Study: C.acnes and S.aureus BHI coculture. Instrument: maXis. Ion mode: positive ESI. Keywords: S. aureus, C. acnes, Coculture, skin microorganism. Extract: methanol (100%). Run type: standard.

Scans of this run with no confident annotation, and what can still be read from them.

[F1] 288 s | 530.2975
Strong: 229.154 [C11H21N2O3+], 155.081 [C7H11N2O2+] | Weak: 127.085 [C6H11N2O+], 152.058, 215.141 [C15H19O+], 284.124, 302.155, 231.160, 147.077, 230.160, 130.049 [C5H8NO3+], 129.102 [C6H13N2O+], 334.158, 214.076, 225.104, 332.043, 344.956, 374.098, 187.050 [C10H7N2O2+], 418.200, 175.105, 319.194, 185.106 [C12H13N2+], 293.902, 388.066
Ion C27H40N5O6+, likely [M+H]+ of C27H39N5O6; structure open. A better scan would help confirm this. (p = 0.71).
Chance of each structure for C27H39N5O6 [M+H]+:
- 31% CCC(C)C(NC(=O)C1CCCN1C(=O)C(Cc1ccccc1)NC(=O)C1CCCN1C(=O)CN)C(=O)O
- 13% CC(C)CC(NC(=O)C1CCCN1C(=O)C(Cc1ccccc1)NC(=O)C1CCCN1C(=O)CN)C(=O)O
- 56% other

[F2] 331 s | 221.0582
Strong: 186.089 [C10H10N4+•], 185.082 [C10H9N4+ (loss of HCl)] | Weak: 108.067, 221.058 [C10H10ClN4+ precursor], 187.091, 169.059, 158.072, 109.071, 185.975, 159.075, 107.059
Best ion formula, uncertain: C10H10ClN4+. The call may need more than this one scan. (p = 0.83)

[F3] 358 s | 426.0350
Strong: 156.011 [C6H6NO2S+] | Weak: 183.095, 329.026 [C15H11N3O2S2+•], 247.055, 311.015 [C12H11N2O4S2+], 156.078, 215.148, 157.011, 201.069, 263.055, 136.059, 185.116, 290.097, 145.100 [C11H13+], 167.057
Ion C15H16N5O4S3+, likely [M+H]+ of C15H15N5O4S3; structure open. (p = 0.81).
Chance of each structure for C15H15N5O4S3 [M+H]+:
- 23% Cc1nnc(NS(=O)(=O)c2ccc(NS(=O)(=O)c3ccc(N)cc3)cc2)s1 (in silico)
- 77% other

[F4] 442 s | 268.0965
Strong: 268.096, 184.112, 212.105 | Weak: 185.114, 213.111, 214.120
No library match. Tentative formulas, best first: C16H14NO3+ (44% of fragment height). The first would be C16H13NO3 as [M+H]+. If C16H14NO3+: fragment formulas: 212.105 C14H14NO+, 184.112 C13H14N+.

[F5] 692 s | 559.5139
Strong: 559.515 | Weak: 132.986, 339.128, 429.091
Best ion formula, uncertain: C34H68N2NaO2+. Another ion of the same compound would help confirm this.
